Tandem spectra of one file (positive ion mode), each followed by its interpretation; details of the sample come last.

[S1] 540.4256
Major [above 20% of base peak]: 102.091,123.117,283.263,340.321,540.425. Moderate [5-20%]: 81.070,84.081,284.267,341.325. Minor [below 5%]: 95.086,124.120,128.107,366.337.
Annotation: Likely formula C31H57NO6 ([M+H]+, ion C31H58NO6+). tR 874 s.
Chance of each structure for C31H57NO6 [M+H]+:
- CCCCCCCCCCCCCCCC(=O)OCCN1C(C)(C)CC(OC(=O)CCC(=O)O)CC1(C)C (in silico) 23%
- not listed 77%

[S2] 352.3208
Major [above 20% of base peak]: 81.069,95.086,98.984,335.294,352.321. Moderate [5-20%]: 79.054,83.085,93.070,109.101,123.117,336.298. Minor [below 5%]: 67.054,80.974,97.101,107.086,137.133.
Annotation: Neutral losses: NH3 to 335.294. The ion is C22H42NO2+. tR 855 s.

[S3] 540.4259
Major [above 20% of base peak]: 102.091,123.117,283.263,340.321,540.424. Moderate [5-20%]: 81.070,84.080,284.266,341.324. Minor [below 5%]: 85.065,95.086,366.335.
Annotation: Likely formula C31H57NO6 ([M+H]+, ion C31H58NO6+). Likely class: Fatty Acyls. tR 877 s.
Chance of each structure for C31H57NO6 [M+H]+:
- CCCCCCCCCCCCCCCC(=O)OCCN1C(C)(C)CC(OC(=O)CCC(=O)O)CC1(C)C (in silico) 23%
- not listed 77%

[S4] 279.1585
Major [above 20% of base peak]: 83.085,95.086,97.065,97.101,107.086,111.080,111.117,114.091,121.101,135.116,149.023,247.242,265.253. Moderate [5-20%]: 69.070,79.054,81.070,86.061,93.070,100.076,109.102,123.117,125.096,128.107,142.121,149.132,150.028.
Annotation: Likely formula C16H22O4 ([M+H]+, ion C16H23O4+). tR 892 s.
Chance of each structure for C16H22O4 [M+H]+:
- Dibutyl phthalate, CCCCOC(=O)c1ccccc1C(=O)OCCCC 20%
- Diisobutyl phthalate, CC(C)COC(=O)c1ccccc1C(=O)OCC(C)C 5%
- not listed 75%

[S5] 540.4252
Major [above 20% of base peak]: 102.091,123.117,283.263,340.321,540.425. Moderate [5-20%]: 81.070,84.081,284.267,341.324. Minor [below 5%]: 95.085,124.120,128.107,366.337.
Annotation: Likely formula C31H57NO6 ([M+H]+, ion C31H58NO6+). tR 859 s.
Chance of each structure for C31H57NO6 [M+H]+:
- CCCCCCCCCCCCCCCC(=O)OCCN1C(C)(C)CC(OC(=O)CCC(=O)O)CC1(C)C (in silico) 23%
- not listed 77%

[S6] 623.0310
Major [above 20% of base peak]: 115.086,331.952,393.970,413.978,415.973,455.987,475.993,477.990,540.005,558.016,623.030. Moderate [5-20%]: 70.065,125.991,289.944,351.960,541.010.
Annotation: By mass alone: 115.086 C5H11N2O+, 70.065 C4H8N+. No formula scored well. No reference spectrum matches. tR 898 s.

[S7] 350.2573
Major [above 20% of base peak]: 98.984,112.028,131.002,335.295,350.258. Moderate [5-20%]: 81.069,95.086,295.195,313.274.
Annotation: By mass alone: 95.086 C7H11+, 81.069 C6H9+. No formula scored well. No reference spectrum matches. tR 872 s.

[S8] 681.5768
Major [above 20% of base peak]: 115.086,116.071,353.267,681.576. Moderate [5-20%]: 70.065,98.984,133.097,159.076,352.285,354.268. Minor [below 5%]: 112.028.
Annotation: Tentatively CCCCCCCCCCCCCC(CC(=O)NC(CCCN)C(=O)O)OC(=O)C(O)CCCCCCCCC1CC1CCCCCC or a related isomer (C40H76N2O6, [M+H]+). tR 863 s.
Chance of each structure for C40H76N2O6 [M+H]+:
- CCCCCCCCCCCCCC(CC(=O)NC(CCCN)C(=O)O)OC(=O)C(O)CCCCCCCCC1CC1CCCCCC 32%
- CCCCCCCCCCCCCC(CC(=O)NC(CCCN)C(=O)O)OC(=O)CC(O)CCCCCCCC1CC1CCCCCC 32%
- not listed 36%

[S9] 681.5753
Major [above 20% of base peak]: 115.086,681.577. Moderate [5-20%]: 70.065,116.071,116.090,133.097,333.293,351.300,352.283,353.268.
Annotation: Tentatively CCCCCCCCCCCCCC(CC(=O)NC(CCCN)C(=O)O)OC(=O)CC(O)CCCCCCCC1CC1CCCCCC or a related isomer (C40H76N2O6, [M+H]+). tR 899 s.
Chance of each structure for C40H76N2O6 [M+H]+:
- CCCCCCCCCCCCCC(CC(=O)NC(CCCN)C(=O)O)OC(=O)C(O)CCCCCCCCC1CC1CCCCCC 30%
- CCCCCCCCCCCCCC(CC(=O)NC(CCCN)C(=O)O)OC(=O)CC(O)CCCCCCCC1CC1CCCCCC 30%
- not listed 40%

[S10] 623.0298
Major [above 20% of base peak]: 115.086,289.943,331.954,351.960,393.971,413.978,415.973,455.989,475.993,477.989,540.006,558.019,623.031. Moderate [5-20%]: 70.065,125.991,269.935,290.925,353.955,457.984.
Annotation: By mass alone: 115.086 C5H11N2O+, 70.065 C4H8N+. Commonly read as 70.065 (proline immonium), though other structures fit. No formula scored well. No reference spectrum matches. tR 854 s.

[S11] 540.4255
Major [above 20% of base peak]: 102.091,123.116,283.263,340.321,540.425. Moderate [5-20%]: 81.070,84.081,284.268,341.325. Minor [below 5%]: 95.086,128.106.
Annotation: Likely formula C31H57NO6 ([M+H]+, ion C31H58NO6+). tR 875 s.
Chance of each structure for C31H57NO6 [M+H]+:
- CCCCCCCCCCCCCCCC(=O)OCCN1C(C)(C)CC(OC(=O)CCC(=O)O)CC1(C)C (in silico) 23%
- not listed 77%

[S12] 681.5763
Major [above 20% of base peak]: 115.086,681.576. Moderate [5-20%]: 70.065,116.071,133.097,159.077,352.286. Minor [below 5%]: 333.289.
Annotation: Tentatively CCCCCCCCCCCCCC(CC(=O)NC(CCCN)C(=O)O)OC(=O)CC(O)CCCCCCCC1CC1CCCCCC or a related isomer (C40H76N2O6, [M+H]+). Likely class: Carboxylic acids and derivatives. tR 901 s.
Chance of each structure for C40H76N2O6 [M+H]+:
- CCCCCCCCCCCCCC(CC(=O)NC(CCCN)C(=O)O)OC(=O)C(O)CCCCCCCCC1CC1CCCCCC 30%
- CCCCCCCCCCCCCC(CC(=O)NC(CCCN)C(=O)O)OC(=O)CC(O)CCCCCCCC1CC1CCCCCC 30%
- not listed 40%

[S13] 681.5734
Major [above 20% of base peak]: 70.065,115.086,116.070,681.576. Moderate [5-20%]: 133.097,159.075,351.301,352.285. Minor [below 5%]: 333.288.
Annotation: Tentatively CCCCCCCCCCCCCC(CC(=O)NC(CCCN)C(=O)O)OC(=O)CC(O)CCCCCCCC1CC1CCCCCC or a related isomer (C40H76N2O6, [M+H]+). tR 900 s.
Chance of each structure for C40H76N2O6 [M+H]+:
- CCCCCCCCCCCCCC(CC(=O)NC(CCCN)C(=O)O)OC(=O)C(O)CCCCCCCCC1CC1CCCCCC 30%
- CCCCCCCCCCCCCC(CC(=O)NC(CCCN)C(=O)O)OC(=O)CC(O)CCCCCCCC1CC1CCCCCC 30%
- not listed 40%

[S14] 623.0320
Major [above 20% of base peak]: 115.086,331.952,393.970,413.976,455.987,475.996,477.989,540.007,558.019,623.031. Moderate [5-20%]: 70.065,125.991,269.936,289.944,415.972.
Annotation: By mass alone: 115.086 C5H11N2O+, 70.065 C4H8N+. No formula scored well. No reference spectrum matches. tR 901 s.

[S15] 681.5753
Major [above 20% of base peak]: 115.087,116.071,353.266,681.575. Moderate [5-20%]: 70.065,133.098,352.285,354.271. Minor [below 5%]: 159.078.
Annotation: Tentatively CCCCCCCCCCCCCC(CC(=O)NC(CCCN)C(=O)O)OC(=O)C(O)CCCCCCCCC1CC1CCCCCC or a related isomer (C40H76N2O6, [M+H]+). tR 866 s.
Chance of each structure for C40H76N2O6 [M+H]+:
- CCCCCCCCCCCCCC(CC(=O)NC(CCCN)C(=O)O)OC(=O)C(O)CCCCCCCCC1CC1CCCCCC 32%
- CCCCCCCCCCCCCC(CC(=O)NC(CCCN)C(=O)O)OC(=O)CC(O)CCCCCCCC1CC1CCCCCC 32%
- not listed 36%

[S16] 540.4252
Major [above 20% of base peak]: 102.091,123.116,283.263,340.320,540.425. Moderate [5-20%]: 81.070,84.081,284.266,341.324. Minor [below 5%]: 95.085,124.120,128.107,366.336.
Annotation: Likely formula C31H57NO6 ([M+H]+, ion C31H58NO6+). tR 860 s.
Chance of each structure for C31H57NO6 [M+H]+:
- CCCCCCCCCCCCCCCC(=O)OCCN1C(C)(C)CC(OC(=O)CCC(=O)O)CC1(C)C (in silico) 23%
- not listed 77%

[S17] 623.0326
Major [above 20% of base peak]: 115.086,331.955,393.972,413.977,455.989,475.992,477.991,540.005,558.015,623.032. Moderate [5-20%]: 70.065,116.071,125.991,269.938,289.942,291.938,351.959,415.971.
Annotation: By mass alone: 116.071 C5H10NO2+, 115.086 C5H11N2O+, 70.065 C4H8N+. No formula scored well. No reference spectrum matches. tR 870 s.

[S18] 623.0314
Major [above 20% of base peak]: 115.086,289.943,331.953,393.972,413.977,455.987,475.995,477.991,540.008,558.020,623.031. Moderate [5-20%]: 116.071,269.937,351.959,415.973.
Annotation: By mass alone: 116.071 C5H10NO2+, 115.086 C5H11N2O+. No formula scored well. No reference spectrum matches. tR 864 s.

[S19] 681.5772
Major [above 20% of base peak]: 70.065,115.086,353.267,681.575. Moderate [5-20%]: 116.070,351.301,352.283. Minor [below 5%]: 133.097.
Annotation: Tentatively CCCCCCCCCCCCCC(CC(=O)NC(CCCN)C(=O)O)OC(=O)C(O)CCCCCCCCC1CC1CCCCCC or a related isomer (C40H76N2O6, [M+H]+). tR 867 s.
Chance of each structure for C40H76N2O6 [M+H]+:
- CCCCCCCCCCCCCC(CC(=O)NC(CCCN)C(=O)O)OC(=O)C(O)CCCCCCCCC1CC1CCCCCC 32%
- CCCCCCCCCCCCCC(CC(=O)NC(CCCN)C(=O)O)OC(=O)CC(O)CCCCCCCC1CC1CCCCCC 32%
- not listed 36%

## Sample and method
Species: Burkholderia cenocepacia
Instrument: impact II
Run details: method: positive mode, impact II; medium: M9 minimal medium; extract: ethyl acetate; genotype: wild type; strain: J2315
Study: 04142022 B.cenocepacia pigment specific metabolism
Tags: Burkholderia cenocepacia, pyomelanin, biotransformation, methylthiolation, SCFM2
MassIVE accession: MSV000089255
